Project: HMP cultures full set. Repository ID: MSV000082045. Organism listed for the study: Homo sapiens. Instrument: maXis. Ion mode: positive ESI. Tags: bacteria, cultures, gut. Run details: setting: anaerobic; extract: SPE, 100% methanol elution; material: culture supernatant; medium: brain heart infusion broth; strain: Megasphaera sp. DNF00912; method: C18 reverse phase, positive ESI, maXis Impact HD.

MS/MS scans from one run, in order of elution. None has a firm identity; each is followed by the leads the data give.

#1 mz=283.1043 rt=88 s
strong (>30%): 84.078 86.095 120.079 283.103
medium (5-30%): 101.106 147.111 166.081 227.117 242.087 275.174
Ion formula C14H16N2NaO3+; adduct and structure open. This ion alone may not settle the call.

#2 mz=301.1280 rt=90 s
strong (>30%): 130.064 [C9H8N+] 136.074 261.121 [C14H17N2O3+ loss of CN2] 284.101 [C15H14N3O3+ loss of NH3]
medium (5-30%): 86.097 [C5H12N+] 110.071 [C5H8N3+] 131.067 169.081 170.061 [C11H8NO+] 285.105
Ion formula probably C15H17N4O3+. A better scan would help confirm this.

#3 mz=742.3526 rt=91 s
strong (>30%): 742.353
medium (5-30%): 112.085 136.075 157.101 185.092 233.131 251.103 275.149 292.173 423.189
By mass alone: 157.101 C12H13+. Formula: undetermined. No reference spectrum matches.

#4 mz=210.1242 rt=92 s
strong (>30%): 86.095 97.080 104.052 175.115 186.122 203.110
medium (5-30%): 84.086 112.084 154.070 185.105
Ion formula probably C10H16N3O2+. Some main peaks are unassigned, so the spectrum may be mixed.

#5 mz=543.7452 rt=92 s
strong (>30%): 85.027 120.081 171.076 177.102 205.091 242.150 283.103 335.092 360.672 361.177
Formula: undetermined. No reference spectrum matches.

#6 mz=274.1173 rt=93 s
strong (>30%): 130.064 [C9H8N+]
medium (5-30%): 110.069 131.067 146.059 [C9H8NO+] 159.089 185.057 228.110 256.110 274.119 [C14H16N3O3+ (precursor)]
weak (<5%): 237.103
C14H16N3O3+; most likely C14H15N3O3 as [M+H]+. No structure assigned. A better scan would help confirm this.

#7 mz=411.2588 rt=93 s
strong (>30%): 213.122 [C10H17N2O3+]
medium (5-30%): 86.095 [C5H12N+] 110.073 155.082 [C7H11N2O2+] 171.145 214.123
weak (<5%): 116.073 130.064 227.141 235.125
Tentatively CC(C)C(N)C(=O)NC(C(=O)N1CCCC1C(=O)N1CCCC1C(=O)O)C(C)C or a related isomer (C20H34N4O5, [M+H]+). Class: Polypeptides.
Candidates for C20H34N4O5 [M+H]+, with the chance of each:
- CC(C)C(N)C(=O)NC(C(=O)N1CCCC1C(=O)N1CCCC1C(=O)O)C(C)C (58%)
- none of these (42%)

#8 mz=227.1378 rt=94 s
strong (>30%): 227.138 [C11H19N2O3+ (precursor)]
medium (5-30%): 86.059 [C4H8NO+] 86.095 [C5H12N+] 120.079 153.136 170.067 [C7H10N2O3+•] 199.143 [C10H19N2O2+ loss of CO]
weak (<5%): 114.050 156.076 171.074
Ion formula C11H19N2O3+; adduct and structure open. A better scan would help confirm this.
Candidates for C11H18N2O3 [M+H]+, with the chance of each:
- cyclo(L-Leu-L-4-Hyp), CC(C)CC1NC(=O)C2CC(O)CN2C1=O (7%)
- CCC(C)C1NC(=O)C2CC(O)CN2C1=O (3%)
- none of these (90%)

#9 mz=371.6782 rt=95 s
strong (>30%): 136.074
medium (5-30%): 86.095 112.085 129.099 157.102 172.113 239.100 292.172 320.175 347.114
By mass alone: 157.102 C12H13+, 86.095 C5H12N+. Formula: undetermined. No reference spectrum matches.

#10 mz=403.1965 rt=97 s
strong (>30%): 125.069 [C6H9N2O+] 159.090 [C10H11N2+] 256.143 [C15H18N3O+] 284.138 [C16H18N3O2+] 306.144 [C15H20N3O4+ loss of C5H7NO] 403.196 [C20H27N4O5+ (precursor)]
medium (5-30%): 132.079 285.140 289.116 [C15H17N2O4+] 385.187 [C20H25N4O4+ loss of H2O]
Tentatively CC(O)C(NC(=O)C(Cc1c[nH]c2ccccc12)NC(=O)C1CCCN1)C(=O)O or a related isomer (C20H26N4O5, [M+H]+). Class: Carboxylic acids and derivatives.
Candidates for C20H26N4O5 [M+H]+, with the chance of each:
- CC(O)C(NC(=O)C(Cc1c[nH]c2ccccc12)NC(=O)C1CCCN1)C(=O)O (67%)
- none of these (33%)

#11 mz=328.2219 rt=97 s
strong (>30%): 86.095 [C5H12N+] 116.069 [C5H10NO2+] 185.164 [C10H21N2O+] 213.160 [C11H21N2O2+]
medium (5-30%): 84.080 [C5H10N+] 117.071 186.169 214.163
weak (<5%): 110.071 [C5H8N3+] 120.079
Tentatively Leu-Val-Pro, CC(C)CC(N)C(=O)NC(C(=O)N1CCCC1C(=O)O)C(C)C or a related isomer (C16H29N3O4, [M+H]+). Class: Carboxylic acids and derivatives.
Candidates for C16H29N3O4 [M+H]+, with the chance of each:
- Ile-Val-Pro, CCC(C)C(N)C(=O)NC(C(=O)N1CCCC1C(=O)O)C(C)C (10%)
- Val-Ile-Pro, CCC(C)C(NC(=O)C(N)C(C)C)C(=O)N1CCCC1C(=O)O (8%)
- Leu-Val-Pro, CC(C)CC(N)C(=O)NC(C(=O)N1CCCC1C(=O)O)C(C)C (6%)
- Val-Leu-Pro, CC(C)CC(NC(=O)C(N)C(C)C)C(=O)N1CCCC1C(=O)O (4%)
- none of these (72%)

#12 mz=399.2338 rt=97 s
strong (>30%): 399.234 [C17H31N6O5+ (precursor)]
medium (5-30%): 86.095 125.070 [C6H9N2O+] 132.081 [C9H10N+] 159.090 [C10H11N2+] 256.143 [C15H18N3O+] 284.140 [C16H18N3O2+] 286.151 [C11H20N5O4+] 306.140 347.113
C17H31N6O5+; most likely C17H30N6O5 as [M+H]+. No structure assigned.

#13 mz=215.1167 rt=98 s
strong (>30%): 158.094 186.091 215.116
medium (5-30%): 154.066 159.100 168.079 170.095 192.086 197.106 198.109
Ion formula probably C13H15N2O+.

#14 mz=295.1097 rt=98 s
strong (>30%): 247.106 [C13H15N2O3+ loss of CH4S]
medium (5-30%): 85.039 [C3H5N2O+] 86.096 [C5H12N+] 107.048 [C7H7O+] 120.081 136.074 141.064 219.108 244.159 248.108
Ion formula probably C14H19N2O3S+. A better scan would help confirm this.
Candidates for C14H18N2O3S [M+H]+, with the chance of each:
- CSCCC1NC(=O)C(Cc2ccc(O)cc2)NC1=O (24%)
- none of these (76%)

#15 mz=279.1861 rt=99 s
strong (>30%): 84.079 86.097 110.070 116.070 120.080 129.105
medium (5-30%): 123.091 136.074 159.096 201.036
By mass alone: 116.070 C5H10NO2+, 86.097 C5H12N+. Commonly read as 86.097 (leucine or isoleucine immonium), though other structures fit. Formula: undetermined. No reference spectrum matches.
